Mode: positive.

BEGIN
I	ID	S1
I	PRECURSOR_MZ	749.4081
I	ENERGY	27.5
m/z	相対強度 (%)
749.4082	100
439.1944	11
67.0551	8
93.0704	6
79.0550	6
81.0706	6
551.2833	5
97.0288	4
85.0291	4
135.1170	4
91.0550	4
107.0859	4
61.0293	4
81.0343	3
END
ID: Best ion formula, uncertain: C38H62NaO13+.
Peaks:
m/z 61.0293 C2H5O2+
m/z 67.0551 C5H7+
m/z 79.0550 C6H7+
m/z 81.0343 C5H5O+
m/z 81.0706 C6H9+
m/z 85.0291 C4H5O2+
m/z 91.0550 C7H7+
m/z 93.0704 C7H9+
m/z 97.0288 C5H5O2+
m/z 107.0859 C8H11+
m/z 135.1170 C10H15+
m/z 439.1944 C20H32NaO9+
m/z 551.2833 C27H44NaO10+
m/z 749.4082 C38H62NaO13+ precursor

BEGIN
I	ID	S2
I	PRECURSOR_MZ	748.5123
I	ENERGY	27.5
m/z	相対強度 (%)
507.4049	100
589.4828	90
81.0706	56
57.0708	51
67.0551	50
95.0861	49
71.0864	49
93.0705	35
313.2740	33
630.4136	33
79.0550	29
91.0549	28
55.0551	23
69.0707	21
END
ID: Best ion formula, uncertain: C39H75NO10P+. Class: Glycerophospholipids.
Peaks:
m/z 55.0551 C4H7+
m/z 57.0708 C4H9+
m/z 67.0551 C5H7+
m/z 69.0707 C5H9+
m/z 71.0864 C5H11+
m/z 79.0550 C6H7+
m/z 81.0706 C6H9+
m/z 91.0549 C7H7+
m/z 93.0705 C7H9+
m/z 95.0861 C7H11+
m/z 313.2740 C19H37O3+
m/z 507.4049 C31H55O5+
m/z 589.4828 C37H65O5+
m/z 630.4136 C33H61NO8P+

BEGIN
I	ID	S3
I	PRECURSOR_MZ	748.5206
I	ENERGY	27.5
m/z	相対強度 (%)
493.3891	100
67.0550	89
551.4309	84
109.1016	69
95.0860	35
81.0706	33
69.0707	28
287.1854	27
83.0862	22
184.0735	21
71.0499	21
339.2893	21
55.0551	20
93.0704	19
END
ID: Low-mass fragments fit 109.1016 C8H13+, 95.0860 C7H11+, 93.0704 C7H9+, 83.0862 C6H11+.

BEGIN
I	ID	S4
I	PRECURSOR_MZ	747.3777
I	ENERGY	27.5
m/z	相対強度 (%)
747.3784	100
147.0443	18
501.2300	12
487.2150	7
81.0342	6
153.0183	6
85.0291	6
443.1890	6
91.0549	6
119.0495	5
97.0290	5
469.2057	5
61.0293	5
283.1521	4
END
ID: Likely formula C34H60O16 ([M+Na]+, ion C34H60NaO16+).
Peaks:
m/z 61.0293 C2H5O2+
m/z 81.0342 C5H5O+
m/z 85.0291 C4H5O2+
m/z 91.0549 C7H7+
m/z 97.0290 C5H5O2+
m/z 119.0495 C8H7O+
m/z 147.0443 C9H7O2+
m/z 153.0183 C7H5O4+
m/z 283.1521 C13H24NaO5+
m/z 443.1890 C19H32NaO10+
m/z 469.2057 C21H34NaO10+
m/z 487.2150 C21H36NaO11+
m/z 501.2300 C22H38NaO11+
m/z 747.3784 C34H60NaO16+ precursor

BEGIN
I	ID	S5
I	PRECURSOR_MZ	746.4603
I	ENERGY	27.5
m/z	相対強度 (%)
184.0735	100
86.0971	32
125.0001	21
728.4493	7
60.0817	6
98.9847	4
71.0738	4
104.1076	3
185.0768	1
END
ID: Tentatively the lipid PC 30:4;O3 (C38H68NO11P, [M+H]+).
Peaks:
m/z 60.0817 C3H10N+
m/z 86.0971 C5H12N+
m/z 125.0001 C2H6O4P+
m/z 184.0735 C5H15NO4P+
m/z 728.4493 C38H67NO10P+ (H2O lost)

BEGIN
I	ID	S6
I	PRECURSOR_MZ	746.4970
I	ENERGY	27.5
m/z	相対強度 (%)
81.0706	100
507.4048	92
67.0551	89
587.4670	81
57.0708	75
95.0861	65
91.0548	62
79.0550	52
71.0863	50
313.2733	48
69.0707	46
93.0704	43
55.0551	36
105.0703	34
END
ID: Best ion formula, uncertain: C39H73NO10P+.
Peaks:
m/z 55.0551 C4H7+
m/z 57.0708 C4H9+
m/z 67.0551 C5H7+
m/z 69.0707 C5H9+
m/z 71.0863 C5H11+
m/z 79.0550 C6H7+
m/z 81.0706 C6H9+
m/z 91.0548 C7H7+
m/z 93.0704 C7H9+
m/z 95.0861 C7H11+
m/z 105.0703 C8H9+
m/z 313.2733 C19H37O3+
m/z 507.4048 C31H55O5+
m/z 587.4670 C37H63O5+

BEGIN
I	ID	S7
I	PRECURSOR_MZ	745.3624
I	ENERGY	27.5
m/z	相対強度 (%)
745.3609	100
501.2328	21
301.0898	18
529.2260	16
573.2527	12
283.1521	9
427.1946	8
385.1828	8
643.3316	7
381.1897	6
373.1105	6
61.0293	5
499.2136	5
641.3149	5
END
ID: Best ion formula, uncertain: C34H58NaO16+.
Peaks:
m/z 61.0293 C2H5O2+
m/z 283.1521 C13H24NaO5+
m/z 301.0898 C11H18NaO8+
m/z 373.1105 C14H22NaO10+
m/z 381.1897 C18H30NaO7+
m/z 385.1828 C17H30NaO8+
m/z 427.1946 C19H32NaO9+
m/z 529.2260 C23H38NaO12+
m/z 573.2527 C25H42NaO13+
m/z 641.3149 C30H50NaO13+
m/z 745.3609 C34H58NaO16+ precursor

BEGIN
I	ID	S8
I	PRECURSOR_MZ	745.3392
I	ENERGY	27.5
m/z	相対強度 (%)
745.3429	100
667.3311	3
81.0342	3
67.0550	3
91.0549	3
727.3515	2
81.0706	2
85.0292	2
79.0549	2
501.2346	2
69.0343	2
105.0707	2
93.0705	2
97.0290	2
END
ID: Low-mass fragments fit 97.0290 C5H5O2+, 93.0705 C7H9+, 91.0549 C7H7+, 79.0549 C6H7+. Often a marker: 91.0549 (benzyl or tropylium); isomers are possible.

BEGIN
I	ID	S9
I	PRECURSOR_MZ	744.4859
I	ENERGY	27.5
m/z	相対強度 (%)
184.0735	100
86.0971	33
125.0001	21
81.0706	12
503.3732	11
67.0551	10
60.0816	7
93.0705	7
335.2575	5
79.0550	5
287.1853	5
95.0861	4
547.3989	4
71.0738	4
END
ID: Low-mass fragments fit 93.0705 C7H9+, 86.0971 C5H12N+.

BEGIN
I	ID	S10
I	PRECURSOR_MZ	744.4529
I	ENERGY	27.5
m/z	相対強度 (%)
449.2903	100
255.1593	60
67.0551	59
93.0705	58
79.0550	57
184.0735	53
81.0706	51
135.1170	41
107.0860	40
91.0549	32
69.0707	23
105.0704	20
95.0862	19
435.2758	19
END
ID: Low-mass fragments fit 135.1170 C10H15+, 107.0860 C8H11+, 105.0704 C8H9+, 95.0862 C7H11+, 93.0705 C7H9+, 91.0549 C7H7+. Often a marker: 91.0549 (benzyl or tropylium); isomers are possible.

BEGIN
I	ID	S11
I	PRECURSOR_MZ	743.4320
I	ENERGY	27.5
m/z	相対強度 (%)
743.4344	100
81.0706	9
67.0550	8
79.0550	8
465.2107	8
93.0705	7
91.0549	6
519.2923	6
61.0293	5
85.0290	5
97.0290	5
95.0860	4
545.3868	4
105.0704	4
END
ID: Low-mass fragments fit 105.0704 C8H9+, 97.0290 C5H5O2+, 95.0860 C7H11+, 93.0705 C7H9+, 91.0549 C7H7+, 85.0290 C4H5O2+. Often a marker: 91.0549 (benzyl or tropylium); isomers are possible.

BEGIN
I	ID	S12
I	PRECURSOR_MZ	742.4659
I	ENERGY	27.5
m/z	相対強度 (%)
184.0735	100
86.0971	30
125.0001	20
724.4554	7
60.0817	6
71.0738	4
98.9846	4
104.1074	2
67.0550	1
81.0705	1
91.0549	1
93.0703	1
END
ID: Tentative formulas, best first: C39H69NO10P+ (84% of fragment height). If right, neutral C39H68NO10P, [M+H]+. Under C39H69NO10P+: fragment formulas: 724.4554 C39H67NO9P+, 184.0735 C5H15NO4P+, 125.0001 C2H6O4P+, 86.0971 C5H12N+, 60.0817 C3H10N+.

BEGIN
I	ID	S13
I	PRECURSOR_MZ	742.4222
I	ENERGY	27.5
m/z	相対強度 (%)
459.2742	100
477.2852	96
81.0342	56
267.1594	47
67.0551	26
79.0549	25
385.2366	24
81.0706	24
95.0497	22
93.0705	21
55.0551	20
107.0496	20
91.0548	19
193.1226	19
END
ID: Low-mass fragments fit 107.0496 C7H7O+, 95.0497 C6H7O+, 93.0705 C7H9+, 91.0548 C7H7+. Often a marker: 91.0548 (benzyl or tropylium); isomers are possible.

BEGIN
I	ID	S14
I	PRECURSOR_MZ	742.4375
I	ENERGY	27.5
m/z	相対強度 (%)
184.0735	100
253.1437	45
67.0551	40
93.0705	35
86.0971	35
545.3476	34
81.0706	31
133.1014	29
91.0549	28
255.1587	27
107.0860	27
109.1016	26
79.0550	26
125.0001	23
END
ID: Low-mass fragments fit 133.1014 C10H13+, 109.1016 C8H13+, 107.0860 C8H11+, 93.0705 C7H9+, 91.0549 C7H7+. Often a marker: 91.0549 (benzyl or tropylium); isomers are possible.

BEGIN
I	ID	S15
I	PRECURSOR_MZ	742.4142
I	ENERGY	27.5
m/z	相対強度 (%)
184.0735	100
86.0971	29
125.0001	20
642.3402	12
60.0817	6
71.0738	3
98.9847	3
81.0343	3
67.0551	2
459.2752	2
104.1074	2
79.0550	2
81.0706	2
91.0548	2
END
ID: Low-mass fragments fit 86.0971 C5H12N+. Tentative formulas, best first: C34H65NO14P+ (85% of fragment height); C39H61NNaO11+ (78% of fragment height).

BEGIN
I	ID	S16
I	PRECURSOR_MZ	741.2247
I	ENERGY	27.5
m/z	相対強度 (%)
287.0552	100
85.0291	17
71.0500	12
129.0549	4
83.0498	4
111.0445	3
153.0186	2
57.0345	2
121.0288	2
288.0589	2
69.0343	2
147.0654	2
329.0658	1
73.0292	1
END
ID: Tentatively CC1OC(Oc2c(-c3ccc(O)cc3)oc3cc(OC4OC(CO)C(O)C(O)C4OC4OC(C)C(O)C(O)C4O)cc(O)c3c2=O)C(O)C(O)C1O or a related isomer (C33H40O19, [M+H]+).
Possible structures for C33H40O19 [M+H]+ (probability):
Kaempferol-3-Glucoside-2''-Rhamnoside-7-Rhamnoside, CC1OC(Oc2cc(O)c3c(=O)c(OC4OC(CO)C(O)C(O)C4OC4OC(C)C(O)C(O)C4O)c(-c4ccc(O)cc4)oc3c2)C(O)C(O)C1O, p=0.16
CC1OC(Oc2cc(O)c3c(=O)c(OC4OC(C)C(O)C(O)C4OC4OC(CO)C(O)C(O)C4O)c(-c4ccc(O)cc4)oc3c2)C(O)C(O)C1O, p=0.10
CC1OC(Oc2c(-c3ccc(O)cc3)oc3cc(OC4OC(CO)C(O)C(O)C4OC4OC(C)C(O)C(O)C4O)cc(O)c3c2=O)C(O)C(O)C1O, p=0.09
CC1OC(Oc2cc(O)c3c(=O)c(OC4OC(C)C(OC5OC(CO)C(O)C(O)C5O)C(O)C4O)c(-c4ccc(O)cc4)oc3c2)C(O)C(O)C1O, p=0.08
not listed, p=0.57
Peaks:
m/z 71.0500 C4H7O+
m/z 85.0291 C4H5O2+
m/z 129.0549 C6H9O3+
m/z 287.0552 C15H11O6+

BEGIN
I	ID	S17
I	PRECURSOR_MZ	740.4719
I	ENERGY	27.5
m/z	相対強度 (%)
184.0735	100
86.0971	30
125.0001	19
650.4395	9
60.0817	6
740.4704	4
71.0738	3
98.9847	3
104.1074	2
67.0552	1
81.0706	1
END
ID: Low-mass fragments fit 86.0971 C5H12N+. Tentative formulas, best first: C36H71NO12P+ (80% of fragment height); C41H67NNaO9+ (80% of fragment height).

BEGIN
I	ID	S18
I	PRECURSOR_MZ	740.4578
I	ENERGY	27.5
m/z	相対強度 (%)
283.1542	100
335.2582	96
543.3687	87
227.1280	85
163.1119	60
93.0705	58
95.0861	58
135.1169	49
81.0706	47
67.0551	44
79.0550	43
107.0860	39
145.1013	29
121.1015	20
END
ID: Best ion formula, uncertain: C39H66NO12+.
Peaks:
m/z 67.0551 C5H7+
m/z 79.0550 C6H7+
m/z 81.0706 C6H9+
m/z 93.0705 C7H9+
m/z 95.0861 C7H11+
m/z 107.0860 C8H11+
m/z 121.1015 C9H13+
m/z 135.1169 C10H15+
m/z 145.1013 C11H13+
m/z 163.1119 C11H15O+
m/z 227.1280 C12H19O4+
m/z 283.1542 C15H23O5+
m/z 335.2582 C21H35O3+
m/z 543.3687 C33H51O6+

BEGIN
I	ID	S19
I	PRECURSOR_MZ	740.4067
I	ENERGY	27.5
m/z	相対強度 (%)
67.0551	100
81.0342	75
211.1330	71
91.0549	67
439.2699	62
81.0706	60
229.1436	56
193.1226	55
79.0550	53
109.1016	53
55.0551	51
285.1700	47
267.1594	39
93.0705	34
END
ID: Low-mass fragments fit 109.1016 C8H13+, 93.0705 C7H9+, 91.0549 C7H7+. Often a marker: 91.0549 (benzyl or tropylium); isomers are possible.

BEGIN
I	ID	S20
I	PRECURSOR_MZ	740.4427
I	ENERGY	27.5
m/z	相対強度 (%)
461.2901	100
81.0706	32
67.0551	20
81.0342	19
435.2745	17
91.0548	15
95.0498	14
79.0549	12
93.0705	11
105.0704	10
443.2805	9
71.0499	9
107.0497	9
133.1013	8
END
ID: Low-mass fragments fit 133.1013 C10H13+, 107.0497 C7H7O+, 105.0704 C8H9+, 95.0498 C6H7O+, 93.0705 C7H9+, 91.0548 C7H7+.

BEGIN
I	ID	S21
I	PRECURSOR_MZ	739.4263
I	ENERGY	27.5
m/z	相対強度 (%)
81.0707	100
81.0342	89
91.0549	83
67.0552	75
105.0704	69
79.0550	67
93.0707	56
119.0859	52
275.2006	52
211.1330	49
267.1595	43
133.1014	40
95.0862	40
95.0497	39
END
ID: Best ion formula, uncertain: C39H63O13+.
Peaks:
m/z 67.0552 C5H7+
m/z 79.0550 C6H7+
m/z 81.0342 C5H5O+
m/z 81.0707 C6H9+
m/z 91.0549 C7H7+
m/z 93.0707 C7H9+
m/z 95.0497 C6H7O+
m/z 95.0862 C7H11+
m/z 105.0704 C8H9+
m/z 119.0859 C9H11+
m/z 133.1014 C10H13+
m/z 211.1330 C12H19O3+
m/z 267.1595 C15H23O4+
m/z 275.2006 C18H27O2+

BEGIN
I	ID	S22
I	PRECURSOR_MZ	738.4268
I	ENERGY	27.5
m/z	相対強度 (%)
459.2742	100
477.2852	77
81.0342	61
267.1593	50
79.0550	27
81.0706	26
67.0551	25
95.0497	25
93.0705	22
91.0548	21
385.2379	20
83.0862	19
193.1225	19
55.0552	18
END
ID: Likely formula C35H60O15 ([M+NH4]+, ion C35H64NO15+).
Peaks:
m/z 55.0552 C4H7+
m/z 67.0551 C5H7+
m/z 79.0550 C6H7+
m/z 81.0342 C5H5O+
m/z 81.0706 C6H9+
m/z 83.0862 C6H11+
m/z 91.0548 C7H7+
m/z 93.0705 C7H9+
m/z 95.0497 C6H7O+
m/z 193.1225 C12H17O2+
m/z 267.1593 C15H23O4+
m/z 385.2379 C24H33O4+

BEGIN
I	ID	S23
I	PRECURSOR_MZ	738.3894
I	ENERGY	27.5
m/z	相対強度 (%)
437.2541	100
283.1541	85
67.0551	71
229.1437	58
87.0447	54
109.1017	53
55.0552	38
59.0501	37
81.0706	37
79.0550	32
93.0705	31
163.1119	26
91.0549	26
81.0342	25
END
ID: Low-mass fragments fit 163.1119 C11H15O+, 109.1017 C8H13+, 93.0705 C7H9+, 91.0549 C7H7+. Often a marker: 91.0549 (benzyl or tropylium); isomers are possible.

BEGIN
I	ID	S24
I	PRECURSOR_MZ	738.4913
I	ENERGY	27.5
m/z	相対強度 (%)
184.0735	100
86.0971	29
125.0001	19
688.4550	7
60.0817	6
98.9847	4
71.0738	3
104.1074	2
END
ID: Tentative formulas, best first: C37H73NO11P+ (86% of fragment height). Under C37H73NO11P+: main product ions: 688.4550 C36H67NO9P+, 184.0735 C5H15NO4P+, 125.0001 C2H6O4P+, 86.0971 C5H12N+, 60.0817 C3H10N+.

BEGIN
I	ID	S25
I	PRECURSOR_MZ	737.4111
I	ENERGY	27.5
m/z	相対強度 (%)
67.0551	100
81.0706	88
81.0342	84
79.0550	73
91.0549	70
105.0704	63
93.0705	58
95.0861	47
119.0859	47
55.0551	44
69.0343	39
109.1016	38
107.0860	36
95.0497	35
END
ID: Best ion formula, uncertain: C39H61O13+.
Peaks:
m/z 55.0551 C4H7+
m/z 67.0551 C5H7+
m/z 69.0343 C4H5O+
m/z 79.0550 C6H7+
m/z 81.0342 C5H5O+
m/z 81.0706 C6H9+
m/z 91.0549 C7H7+
m/z 93.0705 C7H9+
m/z 95.0497 C6H7O+
m/z 95.0861 C7H11+
m/z 105.0704 C8H9+
m/z 107.0860 C8H11+
m/z 109.1016 C8H13+
m/z 119.0859 C9H11+

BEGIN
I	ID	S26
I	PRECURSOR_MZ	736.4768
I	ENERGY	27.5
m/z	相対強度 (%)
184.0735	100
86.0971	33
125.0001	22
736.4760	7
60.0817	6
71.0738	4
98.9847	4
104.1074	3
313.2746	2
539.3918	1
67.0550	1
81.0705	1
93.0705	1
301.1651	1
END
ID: Low-mass fragments fit 86.0971 C5H12N+. Tentative formulas, best first: C37H71NO11P+ (81% of fragment height).

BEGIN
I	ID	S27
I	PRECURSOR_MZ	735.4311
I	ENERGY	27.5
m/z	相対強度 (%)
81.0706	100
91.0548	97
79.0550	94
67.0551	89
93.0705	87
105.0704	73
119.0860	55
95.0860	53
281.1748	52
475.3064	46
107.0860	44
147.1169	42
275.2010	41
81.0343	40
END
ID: Low-mass fragments fit 147.1169 C11H15+, 119.0860 C9H11+, 107.0860 C8H11+, 105.0704 C8H9+, 95.0860 C7H11+, 93.0705 C7H9+, 91.0548 C7H7+. Often a marker: 91.0548 (benzyl or tropylium); isomers are possible.

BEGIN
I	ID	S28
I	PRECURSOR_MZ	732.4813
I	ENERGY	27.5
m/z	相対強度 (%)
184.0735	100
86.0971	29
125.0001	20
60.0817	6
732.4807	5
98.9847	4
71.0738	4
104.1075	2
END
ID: Tentative formulas, best first: C38H71NO10P+ (85% of fragment height). If right, neutral C38H70NO10P, [M+H]+. Under C38H71NO10P+: peaks explained: 184.0735 C5H15NO4P+, 125.0001 C2H6O4P+, 86.0971 C5H12N+, 60.0817 C3H10N+.

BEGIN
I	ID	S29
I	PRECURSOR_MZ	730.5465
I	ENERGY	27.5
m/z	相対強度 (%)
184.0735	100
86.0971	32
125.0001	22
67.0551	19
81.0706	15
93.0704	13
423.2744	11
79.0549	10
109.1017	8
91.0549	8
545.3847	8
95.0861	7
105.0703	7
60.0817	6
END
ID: Low-mass fragments fit 109.1017 C8H13+, 105.0703 C8H9+, 95.0861 C7H11+, 93.0704 C7H9+, 91.0549 C7H7+, 86.0971 C5H12N+.

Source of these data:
Source given for the study: Toxicodendron succedaneum
Acquired on: Q Exactive
Study: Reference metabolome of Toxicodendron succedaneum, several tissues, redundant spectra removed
